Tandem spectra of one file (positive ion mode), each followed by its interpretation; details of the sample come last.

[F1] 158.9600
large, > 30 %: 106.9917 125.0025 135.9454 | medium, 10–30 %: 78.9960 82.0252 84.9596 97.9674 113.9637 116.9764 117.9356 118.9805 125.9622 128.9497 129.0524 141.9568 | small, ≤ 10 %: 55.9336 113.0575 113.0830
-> Likely inorganic or metal-containing ion. Estimated probability 0.65. It comes off at 0.5 min.

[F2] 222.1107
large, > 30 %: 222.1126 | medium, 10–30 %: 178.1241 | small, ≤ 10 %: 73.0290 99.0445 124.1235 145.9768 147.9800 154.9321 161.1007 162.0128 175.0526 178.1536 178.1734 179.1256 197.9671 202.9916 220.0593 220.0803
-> Ion formula probably C12H16NO3+. This scan alone may not settle the call. It comes off at 0.9 min.

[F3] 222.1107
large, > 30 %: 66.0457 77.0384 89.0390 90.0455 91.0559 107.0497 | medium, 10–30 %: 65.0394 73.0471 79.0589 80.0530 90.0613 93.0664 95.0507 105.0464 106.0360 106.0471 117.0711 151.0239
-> Ion formula probably C12H16NO3+. This scan alone may not settle the call. It comes off at 0.9 min.

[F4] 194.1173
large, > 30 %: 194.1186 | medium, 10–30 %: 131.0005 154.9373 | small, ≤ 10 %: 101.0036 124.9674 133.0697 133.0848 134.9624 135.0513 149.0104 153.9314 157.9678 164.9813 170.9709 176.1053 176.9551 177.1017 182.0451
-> The ion is C11H16NO2+. This scan alone may not settle the call. It comes off at 1.0 min.

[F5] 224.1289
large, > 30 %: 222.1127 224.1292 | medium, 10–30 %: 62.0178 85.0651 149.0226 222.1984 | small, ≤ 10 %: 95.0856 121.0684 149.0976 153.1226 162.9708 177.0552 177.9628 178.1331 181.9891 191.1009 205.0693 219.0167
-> Ion formula probably C12H18NO3+. This scan alone may not settle the call. It comes off at 1.0 min.

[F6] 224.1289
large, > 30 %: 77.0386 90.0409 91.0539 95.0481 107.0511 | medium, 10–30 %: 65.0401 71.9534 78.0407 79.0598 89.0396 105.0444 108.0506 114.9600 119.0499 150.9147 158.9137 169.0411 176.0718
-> Ion formula probably C12H18NO3+. It comes off at 1.0 min.

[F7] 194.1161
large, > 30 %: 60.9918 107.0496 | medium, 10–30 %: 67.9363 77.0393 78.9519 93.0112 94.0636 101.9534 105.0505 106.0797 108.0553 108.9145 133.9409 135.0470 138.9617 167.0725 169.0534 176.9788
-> The ion is C11H16NO2+. This scan alone may not settle the call. Much of the strong signal is not assigned to this ion. It comes off at 1.1 min.

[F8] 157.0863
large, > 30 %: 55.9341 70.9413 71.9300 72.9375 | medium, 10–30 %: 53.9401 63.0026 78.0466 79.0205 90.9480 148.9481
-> Likely inorganic or metal-containing ion. Estimated probability 0.80. It comes off at 1.6 min.

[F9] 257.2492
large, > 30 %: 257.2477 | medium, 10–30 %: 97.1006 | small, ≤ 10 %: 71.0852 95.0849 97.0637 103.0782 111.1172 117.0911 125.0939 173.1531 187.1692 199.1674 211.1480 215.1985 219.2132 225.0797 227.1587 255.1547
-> Ion formula probably C16H33O2+. It comes off at 1.9 min.

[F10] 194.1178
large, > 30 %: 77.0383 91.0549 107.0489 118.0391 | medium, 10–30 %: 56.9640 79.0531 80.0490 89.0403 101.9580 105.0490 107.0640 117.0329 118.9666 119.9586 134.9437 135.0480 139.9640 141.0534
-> The ion is C11H16NO2+. Much of the strong signal is not assigned to this ion. It comes off at 2.1 min.

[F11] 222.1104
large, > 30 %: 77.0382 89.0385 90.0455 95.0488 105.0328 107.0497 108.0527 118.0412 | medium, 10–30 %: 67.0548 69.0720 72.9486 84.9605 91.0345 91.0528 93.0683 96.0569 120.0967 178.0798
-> Ion formula probably C12H16NO3+. Estimated probability 0.57. It comes off at 2.1 min.
Annotated peaks: m/z 118.0412 C8H6O+•; m/z 107.0497 C7H7O+; m/z 105.0328 C7H5O+; m/z 95.0488 C6H7O+; m/z 90.0455 C7H6+•; m/z 89.0385 C7H5+; m/z 77.0382 C6H5+; m/z 67.0548 C5H7+

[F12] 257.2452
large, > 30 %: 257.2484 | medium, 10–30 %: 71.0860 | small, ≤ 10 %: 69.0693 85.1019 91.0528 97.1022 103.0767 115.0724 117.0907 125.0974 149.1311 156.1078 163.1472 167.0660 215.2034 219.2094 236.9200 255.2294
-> Ion formula probably C16H33O2+. This scan alone may not settle the call. It comes off at 2.2 min.

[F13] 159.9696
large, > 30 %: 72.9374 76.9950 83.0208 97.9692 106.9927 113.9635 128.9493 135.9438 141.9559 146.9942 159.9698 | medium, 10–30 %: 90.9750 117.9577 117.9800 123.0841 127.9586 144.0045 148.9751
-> Likely inorganic or metal-containing ion. Estimated probability 0.65. It comes off at 2.5 min.

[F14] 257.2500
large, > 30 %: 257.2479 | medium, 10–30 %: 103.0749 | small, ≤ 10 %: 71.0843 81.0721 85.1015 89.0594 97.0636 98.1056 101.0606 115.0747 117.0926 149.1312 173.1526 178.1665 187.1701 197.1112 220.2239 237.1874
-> Ion formula probably C16H33O2+. It comes off at 2.6 min.

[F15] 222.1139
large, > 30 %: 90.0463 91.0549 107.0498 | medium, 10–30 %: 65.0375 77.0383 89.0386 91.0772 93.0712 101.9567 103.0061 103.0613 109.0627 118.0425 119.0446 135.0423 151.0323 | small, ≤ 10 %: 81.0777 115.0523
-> Ion formula probably C12H16NO3+. Estimated probability 0.58. It comes off at 2.9 min.
Annotated peaks: m/z 107.0498 C7H7O+; m/z 91.0549 C7H7+; m/z 90.0463 C7H6+•; m/z 89.0386 C7H5+; m/z 77.0383 C6H5+

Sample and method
Acquired on: impact
Method: RP UPLC C18, Bruker impact II qTOF
Run type: blank
Project: qTOF data for P. camemberti grown with E. coli or P. psychrophila
